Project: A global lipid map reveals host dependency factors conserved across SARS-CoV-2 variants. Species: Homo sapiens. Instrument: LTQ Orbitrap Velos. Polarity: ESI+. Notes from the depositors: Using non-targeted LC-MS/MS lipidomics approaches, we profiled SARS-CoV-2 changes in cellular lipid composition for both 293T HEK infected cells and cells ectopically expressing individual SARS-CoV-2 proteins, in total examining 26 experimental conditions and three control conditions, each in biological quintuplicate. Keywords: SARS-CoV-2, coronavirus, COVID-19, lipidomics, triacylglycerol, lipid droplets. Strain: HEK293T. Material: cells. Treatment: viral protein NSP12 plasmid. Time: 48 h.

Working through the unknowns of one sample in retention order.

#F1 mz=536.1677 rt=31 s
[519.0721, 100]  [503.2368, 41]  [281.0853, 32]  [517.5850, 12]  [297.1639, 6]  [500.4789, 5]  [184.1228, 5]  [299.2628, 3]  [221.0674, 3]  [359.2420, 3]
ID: Reads as siloxane background ion. This scan alone may not settle the call.

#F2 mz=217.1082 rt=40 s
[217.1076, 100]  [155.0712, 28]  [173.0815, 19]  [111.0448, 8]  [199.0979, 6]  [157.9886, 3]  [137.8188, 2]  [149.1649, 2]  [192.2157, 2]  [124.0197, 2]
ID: Mass differences fit H2O to 199.0979. Candidate ion formulas, none certain: C10H17O5+ (score 0.84, explains 56%). If right, neutral C10H16O5, [M+H]+. Assuming C10H17O5+: fragment formulas: 199.0979 C10H15O4+, 173.0815 C8H13O4+, 155.0712 C8H11O3+, 111.0448 C6H7O2+.

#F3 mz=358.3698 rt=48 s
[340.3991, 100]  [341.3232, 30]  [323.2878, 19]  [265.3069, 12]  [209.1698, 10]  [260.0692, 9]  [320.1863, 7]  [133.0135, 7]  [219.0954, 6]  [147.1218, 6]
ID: Ion formula probably C22H48NO2+. This scan alone may not settle the call. Much of the strong signal is not assigned to this ion.

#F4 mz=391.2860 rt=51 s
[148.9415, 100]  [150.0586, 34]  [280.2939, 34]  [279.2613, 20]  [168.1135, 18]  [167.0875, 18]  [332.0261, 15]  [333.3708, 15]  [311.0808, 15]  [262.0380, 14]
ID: Ion formula probably C24H39O4+. This scan alone may not settle the call. Much of the strong signal is not assigned to this ion.

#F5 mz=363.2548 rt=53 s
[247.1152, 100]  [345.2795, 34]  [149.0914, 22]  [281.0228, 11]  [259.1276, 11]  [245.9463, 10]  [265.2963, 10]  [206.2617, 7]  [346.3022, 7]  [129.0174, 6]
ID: Ion formula probably C22H35O4+. This scan alone may not settle the call. Much of the strong signal is not assigned to this ion.

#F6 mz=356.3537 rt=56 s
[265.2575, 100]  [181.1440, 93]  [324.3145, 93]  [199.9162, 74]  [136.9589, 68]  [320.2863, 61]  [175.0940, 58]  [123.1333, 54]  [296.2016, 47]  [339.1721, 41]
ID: Ion formula probably C22H46NO2+. Much of the strong signal is not assigned to this ion.

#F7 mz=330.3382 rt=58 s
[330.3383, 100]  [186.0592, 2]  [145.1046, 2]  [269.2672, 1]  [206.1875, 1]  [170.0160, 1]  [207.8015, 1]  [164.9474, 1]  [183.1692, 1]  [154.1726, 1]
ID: Composition C20H44NO2+; not identified further. This scan alone may not settle the call.

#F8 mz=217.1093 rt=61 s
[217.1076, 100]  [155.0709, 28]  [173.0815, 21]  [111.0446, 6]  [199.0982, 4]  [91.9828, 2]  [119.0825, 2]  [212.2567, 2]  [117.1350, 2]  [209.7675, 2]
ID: Mass differences fit H2O to 199.0982. Small ions: 173.0815 C8H13O4+, 155.0709 C8H11O3+, 111.0446 C6H7O2+.

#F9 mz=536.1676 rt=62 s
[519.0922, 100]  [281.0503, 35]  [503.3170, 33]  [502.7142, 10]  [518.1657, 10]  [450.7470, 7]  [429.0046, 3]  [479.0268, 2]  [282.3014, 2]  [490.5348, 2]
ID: Reads as siloxane background ion. This scan alone may not settle the call.

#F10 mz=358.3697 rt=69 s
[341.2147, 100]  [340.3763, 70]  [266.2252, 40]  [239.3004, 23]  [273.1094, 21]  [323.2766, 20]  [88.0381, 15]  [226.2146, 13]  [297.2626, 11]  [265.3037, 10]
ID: Ion formula probably C22H48NO2+. This scan alone may not settle the call. Much of the strong signal is not assigned to this ion.

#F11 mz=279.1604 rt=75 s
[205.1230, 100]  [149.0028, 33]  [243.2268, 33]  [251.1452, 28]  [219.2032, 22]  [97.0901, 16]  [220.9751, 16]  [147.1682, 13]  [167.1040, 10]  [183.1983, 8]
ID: Ion formula probably C16H23O4+. This scan alone may not settle the call. Much of the strong signal is not assigned to this ion.

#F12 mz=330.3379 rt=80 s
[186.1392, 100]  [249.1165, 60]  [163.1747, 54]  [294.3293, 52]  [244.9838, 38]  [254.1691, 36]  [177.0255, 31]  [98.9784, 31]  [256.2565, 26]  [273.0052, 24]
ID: Ion formula probably C20H44NO2+. Much of the strong signal is not assigned to this ion.

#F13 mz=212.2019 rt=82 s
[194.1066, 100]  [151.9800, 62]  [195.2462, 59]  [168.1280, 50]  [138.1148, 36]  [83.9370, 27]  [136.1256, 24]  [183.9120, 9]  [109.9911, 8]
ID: Ion formula probably C13H26NO+. This scan alone may not settle the call. Much of the strong signal is not assigned to this ion.

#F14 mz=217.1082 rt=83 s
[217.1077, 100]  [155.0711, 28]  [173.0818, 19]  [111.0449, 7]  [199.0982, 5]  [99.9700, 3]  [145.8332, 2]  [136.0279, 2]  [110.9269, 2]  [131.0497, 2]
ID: Mass differences fit H2O to 199.0982. Candidate ion formulas, none certain: C10H17O5+ (score 0.85, explains 58%). If right, neutral C10H16O5, [M+H]+. Assuming C10H17O5+: peaks explained: 199.0982 C10H15O4+, 173.0818 C8H13O4+, 155.0711 C8H11O3+, 131.0497 C9H7O+, 111.0449 C6H7O2+.

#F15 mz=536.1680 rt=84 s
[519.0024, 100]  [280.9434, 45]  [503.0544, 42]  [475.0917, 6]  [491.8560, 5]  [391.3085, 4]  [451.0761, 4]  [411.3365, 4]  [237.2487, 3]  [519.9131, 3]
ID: Reads as siloxane background ion. This scan alone may not settle the call.

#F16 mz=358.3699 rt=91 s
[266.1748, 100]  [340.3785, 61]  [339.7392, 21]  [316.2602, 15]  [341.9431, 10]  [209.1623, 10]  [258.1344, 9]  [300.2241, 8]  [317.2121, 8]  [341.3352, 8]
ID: Composition C22H48NO2+; not identified further. This scan alone may not settle the call. Much of the strong signal is not assigned to this ion.

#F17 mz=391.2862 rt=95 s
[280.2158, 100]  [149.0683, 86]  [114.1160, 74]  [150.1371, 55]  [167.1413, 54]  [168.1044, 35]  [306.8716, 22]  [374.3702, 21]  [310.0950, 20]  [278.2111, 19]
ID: Ion formula probably C24H39O4+. This scan alone may not settle the call. Much of the strong signal is not assigned to this ion.

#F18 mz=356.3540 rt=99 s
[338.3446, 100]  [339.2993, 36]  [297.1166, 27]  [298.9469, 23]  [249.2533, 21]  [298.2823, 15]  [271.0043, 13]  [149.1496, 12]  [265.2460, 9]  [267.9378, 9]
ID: Ion formula probably C22H46NO2+. Much of the strong signal is not assigned to this ion.

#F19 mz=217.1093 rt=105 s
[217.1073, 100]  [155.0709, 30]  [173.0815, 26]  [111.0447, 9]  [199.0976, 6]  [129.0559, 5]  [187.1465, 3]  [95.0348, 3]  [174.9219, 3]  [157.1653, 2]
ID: Mass differences fit H2O to 199.0976. Small ions: 173.0815 C8H13O4+, 155.0709 C8H11O3+, 111.0447 C6H7O2+.

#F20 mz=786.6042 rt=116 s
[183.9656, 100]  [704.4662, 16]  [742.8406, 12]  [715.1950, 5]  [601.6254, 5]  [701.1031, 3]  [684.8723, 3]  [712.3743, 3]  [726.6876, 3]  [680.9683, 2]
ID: Ion formula probably C44H85NO8P+.
Fragment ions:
  183.9656: C2H3NO7P+

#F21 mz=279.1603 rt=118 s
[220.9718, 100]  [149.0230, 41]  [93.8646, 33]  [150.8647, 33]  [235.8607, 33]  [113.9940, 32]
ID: Ion formula probably C16H23O4+. This scan alone may not settle the call.

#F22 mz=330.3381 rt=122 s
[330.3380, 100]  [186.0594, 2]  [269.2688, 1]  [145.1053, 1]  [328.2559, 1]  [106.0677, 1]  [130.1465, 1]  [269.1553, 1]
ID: Ion formula probably C20H44NO2+.

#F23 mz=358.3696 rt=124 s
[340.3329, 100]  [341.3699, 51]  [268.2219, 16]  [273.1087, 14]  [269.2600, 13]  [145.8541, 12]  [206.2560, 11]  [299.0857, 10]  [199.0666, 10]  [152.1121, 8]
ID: Ion formula probably C22H48NO2+. This scan alone may not settle the call. Much of the strong signal is not assigned to this ion.

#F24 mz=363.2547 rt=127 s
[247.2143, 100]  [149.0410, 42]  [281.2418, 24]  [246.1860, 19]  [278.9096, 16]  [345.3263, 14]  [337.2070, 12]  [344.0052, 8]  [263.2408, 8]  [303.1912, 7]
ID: Ion formula probably C22H35O4+. This scan alone may not settle the call. Much of the strong signal is not assigned to this ion.

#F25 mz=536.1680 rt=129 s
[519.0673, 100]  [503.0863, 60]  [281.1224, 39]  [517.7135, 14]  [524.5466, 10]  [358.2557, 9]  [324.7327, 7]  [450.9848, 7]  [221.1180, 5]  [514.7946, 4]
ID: Reads as siloxane background ion. This scan alone may not settle the call.

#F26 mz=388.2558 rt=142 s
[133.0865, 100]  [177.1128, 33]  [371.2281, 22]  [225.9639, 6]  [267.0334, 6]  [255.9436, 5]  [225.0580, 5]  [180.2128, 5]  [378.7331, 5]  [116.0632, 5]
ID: [M+NH4]+ of C16H34O9, probably Octaethylene glycol, OCCOCCOCCOCCOCCOCCOCCOCCO. This scan alone may not settle the call.
Fragment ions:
  133.0865: C6H13O3+ (piece *CCOCCOCCO)
  177.1128: C8H17O4+ (piece *CCOCCOCCOCCO)
  371.2281: C16H35O9+
Chance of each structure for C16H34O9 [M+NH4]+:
  Octaethylene glycol, OCCOCCOCCOCCOCCOCCOCCOCCO (0.73)
  something else (0.27)

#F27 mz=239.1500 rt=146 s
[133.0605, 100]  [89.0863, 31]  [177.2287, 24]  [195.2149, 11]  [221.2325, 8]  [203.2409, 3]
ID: Composition C10H23O6+; not identified further. This scan alone may not settle the call. Much of the strong signal is not assigned to this ion.

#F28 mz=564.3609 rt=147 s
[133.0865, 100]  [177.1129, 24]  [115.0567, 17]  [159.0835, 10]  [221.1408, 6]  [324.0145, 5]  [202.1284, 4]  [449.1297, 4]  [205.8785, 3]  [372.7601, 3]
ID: [M+NH4]+ of C24H50O13, probably dodecaethylene glycol, OCCOCCOCCOCCOCCOCCOCCOCCOCCOCCOCCOCCO. This scan alone may not settle the call.
Fragment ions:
  133.0865: C6H13O3+ (piece *CCOCCOCCO)
  177.1129: C8H17O4+ (piece *CCOCCOCCOCCO)
Chance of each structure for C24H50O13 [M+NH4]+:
  dodecaethylene glycol, OCCOCCOCCOCCOCCOCCOCCOCCOCCOCCOCCOCCO (0.72)
  OCCOCCOCCOCCOCCOCCCCOCCOCCOCCOCCOCCOO (0.03)
  something else (0.25)

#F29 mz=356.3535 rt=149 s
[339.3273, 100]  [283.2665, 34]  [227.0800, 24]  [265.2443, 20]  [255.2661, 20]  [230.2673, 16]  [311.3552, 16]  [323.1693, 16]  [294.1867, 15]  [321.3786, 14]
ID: Composition C22H46NO2+; not identified further. Much of the strong signal is not assigned to this ion.

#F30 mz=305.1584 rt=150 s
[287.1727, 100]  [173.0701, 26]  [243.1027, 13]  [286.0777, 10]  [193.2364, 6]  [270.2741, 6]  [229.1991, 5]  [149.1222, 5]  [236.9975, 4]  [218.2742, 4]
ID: Ion formula probably C12H26NaO7+. This ion alone may not settle the call. Much of the strong signal is not assigned to this ion.
